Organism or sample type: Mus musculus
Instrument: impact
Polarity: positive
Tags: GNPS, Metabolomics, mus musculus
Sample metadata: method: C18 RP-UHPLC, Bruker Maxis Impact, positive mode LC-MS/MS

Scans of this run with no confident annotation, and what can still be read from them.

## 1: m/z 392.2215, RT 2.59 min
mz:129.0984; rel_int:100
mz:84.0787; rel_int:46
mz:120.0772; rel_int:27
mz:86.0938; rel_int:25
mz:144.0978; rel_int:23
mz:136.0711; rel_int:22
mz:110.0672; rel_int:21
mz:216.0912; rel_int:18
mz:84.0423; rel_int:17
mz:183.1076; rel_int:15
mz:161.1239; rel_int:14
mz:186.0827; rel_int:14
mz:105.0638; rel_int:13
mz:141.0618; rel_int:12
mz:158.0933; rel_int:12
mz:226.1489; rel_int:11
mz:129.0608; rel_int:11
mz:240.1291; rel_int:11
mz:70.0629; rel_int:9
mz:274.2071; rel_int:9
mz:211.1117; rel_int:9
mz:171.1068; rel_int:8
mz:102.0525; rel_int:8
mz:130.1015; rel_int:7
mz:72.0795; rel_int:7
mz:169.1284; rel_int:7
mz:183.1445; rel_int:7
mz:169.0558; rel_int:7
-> Tentative composition C20H30N3O5+.

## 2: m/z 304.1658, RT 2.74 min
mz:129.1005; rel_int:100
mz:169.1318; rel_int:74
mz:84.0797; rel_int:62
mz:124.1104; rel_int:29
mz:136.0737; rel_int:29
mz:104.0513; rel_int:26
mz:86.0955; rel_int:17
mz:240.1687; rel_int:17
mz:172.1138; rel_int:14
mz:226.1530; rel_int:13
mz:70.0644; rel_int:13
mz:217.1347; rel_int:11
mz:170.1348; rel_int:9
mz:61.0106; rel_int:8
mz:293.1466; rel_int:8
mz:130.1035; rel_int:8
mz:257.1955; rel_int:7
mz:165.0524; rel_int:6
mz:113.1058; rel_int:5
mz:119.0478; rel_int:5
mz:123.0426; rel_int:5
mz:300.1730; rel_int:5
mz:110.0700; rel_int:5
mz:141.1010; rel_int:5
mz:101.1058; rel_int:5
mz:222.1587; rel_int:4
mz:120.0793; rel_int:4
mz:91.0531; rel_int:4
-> Tentative composition C16H22N3O3+. A better scan would help confirm this.

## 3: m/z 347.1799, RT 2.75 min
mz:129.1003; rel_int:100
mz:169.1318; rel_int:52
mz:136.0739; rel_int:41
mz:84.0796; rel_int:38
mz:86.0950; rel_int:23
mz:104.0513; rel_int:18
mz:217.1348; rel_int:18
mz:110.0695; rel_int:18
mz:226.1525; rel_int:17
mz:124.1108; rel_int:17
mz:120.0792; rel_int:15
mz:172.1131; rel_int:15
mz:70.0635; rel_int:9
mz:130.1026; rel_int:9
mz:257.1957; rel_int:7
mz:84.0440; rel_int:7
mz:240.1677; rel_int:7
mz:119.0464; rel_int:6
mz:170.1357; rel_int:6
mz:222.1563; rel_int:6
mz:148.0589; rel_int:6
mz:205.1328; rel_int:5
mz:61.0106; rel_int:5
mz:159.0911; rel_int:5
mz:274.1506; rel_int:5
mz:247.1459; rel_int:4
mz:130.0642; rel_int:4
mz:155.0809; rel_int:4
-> By mass alone: 172.1131 C12H14N+, 84.0440 C4H6NO+. Formula: undetermined. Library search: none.

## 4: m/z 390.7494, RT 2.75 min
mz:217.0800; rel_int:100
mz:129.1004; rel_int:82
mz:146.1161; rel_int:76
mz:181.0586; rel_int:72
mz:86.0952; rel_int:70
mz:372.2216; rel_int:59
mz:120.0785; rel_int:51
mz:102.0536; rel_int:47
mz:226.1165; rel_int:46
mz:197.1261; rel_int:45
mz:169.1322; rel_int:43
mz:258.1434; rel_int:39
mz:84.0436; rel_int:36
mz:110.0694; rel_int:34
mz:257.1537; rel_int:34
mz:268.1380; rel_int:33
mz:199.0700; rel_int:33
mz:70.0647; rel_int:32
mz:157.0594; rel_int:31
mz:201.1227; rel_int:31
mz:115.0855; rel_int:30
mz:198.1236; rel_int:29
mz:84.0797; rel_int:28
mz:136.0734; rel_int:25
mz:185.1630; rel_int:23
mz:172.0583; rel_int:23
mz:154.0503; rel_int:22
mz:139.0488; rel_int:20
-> By mass alone: 70.0647 C4H8N+. Formula: undetermined. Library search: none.

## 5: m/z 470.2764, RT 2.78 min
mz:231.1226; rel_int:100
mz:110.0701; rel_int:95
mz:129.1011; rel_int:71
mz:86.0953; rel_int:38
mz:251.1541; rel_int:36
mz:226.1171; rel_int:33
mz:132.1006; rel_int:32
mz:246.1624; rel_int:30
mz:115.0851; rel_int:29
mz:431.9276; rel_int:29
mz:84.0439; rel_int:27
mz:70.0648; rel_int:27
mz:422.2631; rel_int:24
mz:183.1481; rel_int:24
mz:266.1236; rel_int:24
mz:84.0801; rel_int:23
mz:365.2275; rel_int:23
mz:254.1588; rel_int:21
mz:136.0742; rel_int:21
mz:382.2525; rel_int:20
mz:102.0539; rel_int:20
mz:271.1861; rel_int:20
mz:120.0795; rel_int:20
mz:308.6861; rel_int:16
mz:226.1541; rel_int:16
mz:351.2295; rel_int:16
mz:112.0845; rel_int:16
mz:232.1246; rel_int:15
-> By mass alone: 84.0801 C5H10N+, 70.0648 C4H8N+. Formula: undetermined. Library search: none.

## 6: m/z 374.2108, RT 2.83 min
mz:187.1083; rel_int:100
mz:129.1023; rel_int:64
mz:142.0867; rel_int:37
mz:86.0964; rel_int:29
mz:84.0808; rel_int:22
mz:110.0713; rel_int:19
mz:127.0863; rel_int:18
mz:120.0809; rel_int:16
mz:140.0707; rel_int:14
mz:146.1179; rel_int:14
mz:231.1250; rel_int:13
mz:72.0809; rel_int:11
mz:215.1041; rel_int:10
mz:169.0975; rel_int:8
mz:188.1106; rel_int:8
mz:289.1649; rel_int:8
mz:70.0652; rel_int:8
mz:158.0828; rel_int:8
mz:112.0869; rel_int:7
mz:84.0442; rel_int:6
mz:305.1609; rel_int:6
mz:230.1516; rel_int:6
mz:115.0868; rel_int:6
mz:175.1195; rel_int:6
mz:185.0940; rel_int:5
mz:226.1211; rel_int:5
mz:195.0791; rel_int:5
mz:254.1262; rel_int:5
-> By mass alone: 115.0868 C5H11N2O+, 86.0964 C5H12N+, 84.0808 C5H10N+, 84.0442 C4H6NO+, 72.0809 C4H10N+, 70.0652 C4H8N+. Formula candidates: C20H28N3O4+ (score 0.38, explains 90%). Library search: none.

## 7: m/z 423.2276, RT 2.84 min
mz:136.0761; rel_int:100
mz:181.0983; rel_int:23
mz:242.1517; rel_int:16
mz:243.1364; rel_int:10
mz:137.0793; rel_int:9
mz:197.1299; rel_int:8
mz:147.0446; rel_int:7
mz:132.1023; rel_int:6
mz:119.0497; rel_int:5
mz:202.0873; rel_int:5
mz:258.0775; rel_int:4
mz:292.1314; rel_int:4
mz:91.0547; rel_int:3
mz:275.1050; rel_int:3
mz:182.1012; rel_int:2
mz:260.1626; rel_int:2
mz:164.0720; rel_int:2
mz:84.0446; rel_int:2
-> Tentatively Tyr-Gln-Leu, CC(C)CC(NC(=O)C(CCC(N)=O)NC(=O)C(N)Cc1ccc(O)cc1)C(=O)O or a related isomer (C20H30N4O6, [M+H]+). Confidence 0.52.
Peaks:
- 202.0873 C12H12NO2+
- 197.1299 C10H17N2O2+
- 181.0983 C9H13N2O2+
- 147.0446 C9H7O2+
- 136.0761 C8H10NO+
- 132.1023 C6H14NO2+
- 119.0497 C8H7O+
Structure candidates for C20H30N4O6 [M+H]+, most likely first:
- Tyr-Gln-Leu, CC(C)CC(NC(=O)C(CCC(N)=O)NC(=O)C(N)Cc1ccc(O)cc1)C(=O)O (34%)
- Tyr-Gln-Ile, CCC(C)C(NC(=O)C(CCC(N)=O)NC(=O)C(N)Cc1ccc(O)cc1)C(=O)O (11%)
- something else (55%)

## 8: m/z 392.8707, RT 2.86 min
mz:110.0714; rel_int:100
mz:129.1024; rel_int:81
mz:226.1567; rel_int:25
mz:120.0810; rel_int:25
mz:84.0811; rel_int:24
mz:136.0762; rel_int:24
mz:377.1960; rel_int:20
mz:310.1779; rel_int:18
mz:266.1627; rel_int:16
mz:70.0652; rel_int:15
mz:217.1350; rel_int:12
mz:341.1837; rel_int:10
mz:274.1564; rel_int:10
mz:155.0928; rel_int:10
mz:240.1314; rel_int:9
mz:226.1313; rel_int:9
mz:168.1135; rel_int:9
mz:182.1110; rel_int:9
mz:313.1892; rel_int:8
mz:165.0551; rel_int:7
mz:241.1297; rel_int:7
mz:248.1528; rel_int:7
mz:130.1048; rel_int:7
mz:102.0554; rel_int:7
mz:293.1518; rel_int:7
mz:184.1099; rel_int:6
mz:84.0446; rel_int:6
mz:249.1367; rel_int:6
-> By mass alone: 102.0554 C4H8NO2+, 84.0811 C5H10N+, 84.0446 C4H6NO+, 70.0652 C4H8N+. Formula: undetermined. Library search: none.

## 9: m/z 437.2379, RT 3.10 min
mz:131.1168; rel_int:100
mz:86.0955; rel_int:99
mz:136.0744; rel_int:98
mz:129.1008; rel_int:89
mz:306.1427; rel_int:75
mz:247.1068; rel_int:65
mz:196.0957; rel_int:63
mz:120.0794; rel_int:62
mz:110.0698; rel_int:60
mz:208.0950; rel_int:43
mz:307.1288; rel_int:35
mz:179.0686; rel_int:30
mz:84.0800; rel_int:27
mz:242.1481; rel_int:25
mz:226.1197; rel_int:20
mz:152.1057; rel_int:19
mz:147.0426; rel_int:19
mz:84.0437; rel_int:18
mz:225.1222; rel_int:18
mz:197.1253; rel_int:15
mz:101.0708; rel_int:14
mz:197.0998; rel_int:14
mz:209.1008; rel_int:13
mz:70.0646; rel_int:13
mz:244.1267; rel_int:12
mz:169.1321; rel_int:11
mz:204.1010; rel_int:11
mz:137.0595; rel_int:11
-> By mass alone: 101.0708 C4H9N2O+, 84.0800 C5H10N+, 70.0646 C4H8N+. Formula: undetermined. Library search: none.

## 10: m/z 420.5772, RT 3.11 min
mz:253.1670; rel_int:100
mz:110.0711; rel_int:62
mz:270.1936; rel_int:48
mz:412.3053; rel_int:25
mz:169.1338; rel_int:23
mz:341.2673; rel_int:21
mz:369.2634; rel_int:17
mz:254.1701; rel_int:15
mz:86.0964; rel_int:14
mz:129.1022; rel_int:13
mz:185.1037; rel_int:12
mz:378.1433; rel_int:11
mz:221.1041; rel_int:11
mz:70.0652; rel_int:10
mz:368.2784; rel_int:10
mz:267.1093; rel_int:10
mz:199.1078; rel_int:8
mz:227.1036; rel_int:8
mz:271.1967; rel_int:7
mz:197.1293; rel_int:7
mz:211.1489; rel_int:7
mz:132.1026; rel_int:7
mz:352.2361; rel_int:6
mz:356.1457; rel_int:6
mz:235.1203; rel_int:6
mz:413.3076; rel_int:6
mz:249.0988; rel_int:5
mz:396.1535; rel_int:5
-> By mass alone: 132.1026 C6H14NO2+, 110.0711 C5H8N3+, 86.0964 C5H12N+, 70.0652 C4H8N+. Formula: undetermined. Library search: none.

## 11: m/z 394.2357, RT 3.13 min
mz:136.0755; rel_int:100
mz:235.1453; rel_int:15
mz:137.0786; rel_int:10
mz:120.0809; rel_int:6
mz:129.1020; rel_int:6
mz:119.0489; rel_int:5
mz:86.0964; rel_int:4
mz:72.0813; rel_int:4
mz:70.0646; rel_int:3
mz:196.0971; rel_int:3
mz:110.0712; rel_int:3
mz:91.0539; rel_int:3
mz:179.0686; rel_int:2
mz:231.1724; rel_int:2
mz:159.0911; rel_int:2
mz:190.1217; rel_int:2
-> C20H32N3O5+; most likely C20H31N3O5 as [M+H]+. No structure assigned. Confidence 0.97.
Peaks:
- 235.1453 C13H19N2O2+
- 136.0755 C8H10NO+
- 119.0489 C8H7O+
Structure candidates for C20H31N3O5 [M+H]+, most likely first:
- Tyr-Val-Ile, CCC(C)C(NC(=O)C(NC(=O)C(N)Cc1ccc(O)cc1)C(C)C)C(=O)O (8%)
- Tyr-Val-Leu, CC(C)CC(NC(=O)C(NC(=O)C(N)Cc1ccc(O)cc1)C(C)C)C(=O)O (7%)
- something else (85%)

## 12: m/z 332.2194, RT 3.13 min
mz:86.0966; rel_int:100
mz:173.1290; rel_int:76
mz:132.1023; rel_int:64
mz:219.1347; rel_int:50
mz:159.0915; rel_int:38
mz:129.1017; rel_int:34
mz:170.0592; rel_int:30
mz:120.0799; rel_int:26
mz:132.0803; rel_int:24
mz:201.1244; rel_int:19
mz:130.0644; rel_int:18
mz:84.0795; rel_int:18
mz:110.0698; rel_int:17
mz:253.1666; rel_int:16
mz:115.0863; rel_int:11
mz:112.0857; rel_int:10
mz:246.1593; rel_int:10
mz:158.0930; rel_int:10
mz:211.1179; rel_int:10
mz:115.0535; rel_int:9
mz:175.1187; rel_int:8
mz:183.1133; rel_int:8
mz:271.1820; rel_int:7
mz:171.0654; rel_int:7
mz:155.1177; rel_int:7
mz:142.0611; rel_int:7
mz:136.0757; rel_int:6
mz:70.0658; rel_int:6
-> C15H30N3O5+; most likely C15H29N3O5 as [M+H]+. No structure assigned. A better scan would help confirm this. Confidence 0.88.
Peaks:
- 253.1666 C14H23NO3+•
- 246.1593 C14H20N3O+
- 219.1347 C9H19N2O4+
- 201.1244 C9H17N2O3+
- 183.1133 C9H15N2O2+
- 173.1290 C8H17N2O2+
- 159.0915 C10H11N2+
- 158.0930 C6H12N3O2+
- 155.1177 C8H15N2O+
- 142.0611 C5H8N3O2+
- 136.0757 C8H10NO+
- 132.1023 C6H14NO2+
- 132.0803 C9H10N+
- 130.0644 C9H8N+
- 115.0863 C5H11N2O+
- 115.0535 C9H7+
- 86.0966 C5H12N+
- 70.0658 C4H8N+
Structure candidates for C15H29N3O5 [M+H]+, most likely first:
- Ile-Ser-Ile, CCC(C)C(N)C(=O)NC(CO)C(=O)NC(C(=O)O)C(C)CC (9%)
- Leu-Ser-Leu, CC(C)CC(N)C(=O)NC(CO)C(=O)NC(CC(C)C)C(=O)O (5%)
- Ile-Ser-Leu, CCC(C)C(N)C(=O)NC(CO)C(=O)NC(CC(C)C)C(=O)O (4%)
- Leu-Ser-Ile, CCC(C)C(NC(=O)C(CO)NC(=O)C(N)CC(C)C)C(=O)O (3%)
- something else (79%)

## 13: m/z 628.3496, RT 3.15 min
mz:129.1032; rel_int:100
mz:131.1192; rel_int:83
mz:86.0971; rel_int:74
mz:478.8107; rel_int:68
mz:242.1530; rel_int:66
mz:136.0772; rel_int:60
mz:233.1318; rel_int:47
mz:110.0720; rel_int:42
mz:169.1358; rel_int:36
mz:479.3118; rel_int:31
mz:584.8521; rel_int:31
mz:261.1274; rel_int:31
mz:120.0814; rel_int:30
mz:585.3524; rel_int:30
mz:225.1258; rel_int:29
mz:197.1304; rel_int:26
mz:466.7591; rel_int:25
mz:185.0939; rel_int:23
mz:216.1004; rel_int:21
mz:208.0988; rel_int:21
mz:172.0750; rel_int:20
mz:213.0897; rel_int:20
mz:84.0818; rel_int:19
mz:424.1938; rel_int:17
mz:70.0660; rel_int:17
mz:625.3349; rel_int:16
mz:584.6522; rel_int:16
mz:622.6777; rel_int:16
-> By mass alone: 131.1192 C6H15N2O+, 86.0971 C5H12N+, 84.0818 C5H10N+, 70.0660 C4H8N+. Formula: undetermined. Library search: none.

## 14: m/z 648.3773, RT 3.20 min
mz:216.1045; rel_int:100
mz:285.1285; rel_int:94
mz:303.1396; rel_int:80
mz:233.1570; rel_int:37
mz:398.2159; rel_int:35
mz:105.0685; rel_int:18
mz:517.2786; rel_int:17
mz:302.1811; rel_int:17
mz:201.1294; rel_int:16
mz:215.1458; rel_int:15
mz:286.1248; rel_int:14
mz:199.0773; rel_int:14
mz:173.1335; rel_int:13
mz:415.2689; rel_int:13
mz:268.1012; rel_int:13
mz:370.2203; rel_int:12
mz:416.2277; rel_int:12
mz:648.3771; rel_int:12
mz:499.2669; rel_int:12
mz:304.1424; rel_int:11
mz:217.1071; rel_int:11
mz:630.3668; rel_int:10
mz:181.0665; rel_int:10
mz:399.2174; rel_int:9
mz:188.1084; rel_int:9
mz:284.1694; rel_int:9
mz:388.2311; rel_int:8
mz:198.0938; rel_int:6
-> Losses from the precursor: H2O to 630.3668. By mass alone: 173.1335 C13H17+. Formula: undetermined. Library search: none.

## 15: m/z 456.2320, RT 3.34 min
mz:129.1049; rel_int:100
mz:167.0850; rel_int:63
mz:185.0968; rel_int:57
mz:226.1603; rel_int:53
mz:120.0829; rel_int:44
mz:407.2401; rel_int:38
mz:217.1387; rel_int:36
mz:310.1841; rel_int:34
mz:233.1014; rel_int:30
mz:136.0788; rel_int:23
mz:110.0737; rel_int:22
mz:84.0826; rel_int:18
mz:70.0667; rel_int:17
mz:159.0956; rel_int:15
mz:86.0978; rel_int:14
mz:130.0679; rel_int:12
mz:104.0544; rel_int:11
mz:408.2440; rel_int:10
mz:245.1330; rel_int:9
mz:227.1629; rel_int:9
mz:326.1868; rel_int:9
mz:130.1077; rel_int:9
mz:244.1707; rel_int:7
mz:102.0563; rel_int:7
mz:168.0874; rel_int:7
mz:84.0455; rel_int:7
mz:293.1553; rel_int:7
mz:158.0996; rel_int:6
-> By mass alone: 102.0563 C4H8NO2+, 86.0978 C5H12N+, 84.0455 C4H6NO+. Formula: undetermined. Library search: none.

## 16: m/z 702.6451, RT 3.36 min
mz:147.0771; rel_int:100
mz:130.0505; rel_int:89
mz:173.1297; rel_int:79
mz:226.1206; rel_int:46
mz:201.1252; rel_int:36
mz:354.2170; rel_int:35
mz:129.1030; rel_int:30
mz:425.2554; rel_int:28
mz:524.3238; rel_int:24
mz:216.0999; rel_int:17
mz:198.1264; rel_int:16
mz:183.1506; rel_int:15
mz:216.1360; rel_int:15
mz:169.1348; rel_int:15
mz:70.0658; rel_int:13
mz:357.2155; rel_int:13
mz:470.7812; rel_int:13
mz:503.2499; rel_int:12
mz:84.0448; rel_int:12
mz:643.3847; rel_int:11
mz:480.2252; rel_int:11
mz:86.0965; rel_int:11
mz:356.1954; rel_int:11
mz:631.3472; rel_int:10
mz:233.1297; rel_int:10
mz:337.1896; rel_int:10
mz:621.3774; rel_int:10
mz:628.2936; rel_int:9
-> By mass alone: 169.1348 C9H17N2O+, 130.0505 C5H8NO3+, 86.0965 C5H12N+, 84.0448 C4H6NO+, 70.0658 C4H8N+. Formula: undetermined. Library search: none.

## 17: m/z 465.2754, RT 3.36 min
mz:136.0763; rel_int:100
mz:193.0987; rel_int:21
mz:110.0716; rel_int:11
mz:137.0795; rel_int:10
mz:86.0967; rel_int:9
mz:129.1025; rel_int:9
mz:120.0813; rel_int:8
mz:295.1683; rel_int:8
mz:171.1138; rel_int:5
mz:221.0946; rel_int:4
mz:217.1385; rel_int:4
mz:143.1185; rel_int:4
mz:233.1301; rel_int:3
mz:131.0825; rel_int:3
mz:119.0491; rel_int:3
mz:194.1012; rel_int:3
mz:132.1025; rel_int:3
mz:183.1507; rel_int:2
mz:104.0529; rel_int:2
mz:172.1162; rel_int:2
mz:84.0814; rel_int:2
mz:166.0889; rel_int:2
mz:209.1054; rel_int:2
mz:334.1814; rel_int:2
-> Tentative composition C23H37N4O6+. A better scan would help confirm this. Confidence 0.59.
Peaks:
- 295.1683 C20H23O2+
- 193.0987 C10H13N2O2+
- 171.1138 C8H15N2O2+
- 136.0763 C8H10NO+
- 110.0716 C5H8N3+
- 86.0967 C5H12N+

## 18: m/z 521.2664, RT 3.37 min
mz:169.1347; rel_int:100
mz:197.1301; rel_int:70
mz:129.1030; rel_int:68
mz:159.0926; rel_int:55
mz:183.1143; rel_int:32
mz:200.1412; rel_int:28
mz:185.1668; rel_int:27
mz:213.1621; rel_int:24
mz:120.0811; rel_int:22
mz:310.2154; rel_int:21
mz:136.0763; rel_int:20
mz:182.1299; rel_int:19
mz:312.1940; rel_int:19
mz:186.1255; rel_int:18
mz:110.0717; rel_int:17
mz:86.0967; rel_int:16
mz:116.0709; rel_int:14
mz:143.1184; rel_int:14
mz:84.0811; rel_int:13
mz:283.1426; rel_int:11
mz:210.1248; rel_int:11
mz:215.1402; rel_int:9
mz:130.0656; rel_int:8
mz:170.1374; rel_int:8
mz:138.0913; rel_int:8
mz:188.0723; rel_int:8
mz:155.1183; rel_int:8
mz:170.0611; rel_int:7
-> By mass alone: 169.1347 C9H17N2O+, 130.0656 C9H8N+, 116.0709 C5H10NO2+, 86.0967 C5H12N+, 84.0811 C5H10N+. Formula: undetermined. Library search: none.

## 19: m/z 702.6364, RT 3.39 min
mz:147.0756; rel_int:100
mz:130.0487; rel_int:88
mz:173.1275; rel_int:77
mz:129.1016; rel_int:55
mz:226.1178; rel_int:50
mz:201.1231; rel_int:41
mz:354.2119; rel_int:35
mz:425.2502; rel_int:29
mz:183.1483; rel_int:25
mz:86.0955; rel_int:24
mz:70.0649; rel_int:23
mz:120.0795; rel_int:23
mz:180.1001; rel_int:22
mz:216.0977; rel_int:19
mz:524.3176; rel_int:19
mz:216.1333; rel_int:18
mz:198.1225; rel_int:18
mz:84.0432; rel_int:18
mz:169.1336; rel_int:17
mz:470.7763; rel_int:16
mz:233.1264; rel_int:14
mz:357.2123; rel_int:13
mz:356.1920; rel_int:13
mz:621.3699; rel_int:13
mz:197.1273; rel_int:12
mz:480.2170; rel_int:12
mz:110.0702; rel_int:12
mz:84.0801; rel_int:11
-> By mass alone: 86.0955 C5H12N+, 84.0801 C5H10N+, 70.0649 C4H8N+. Formula: undetermined. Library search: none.
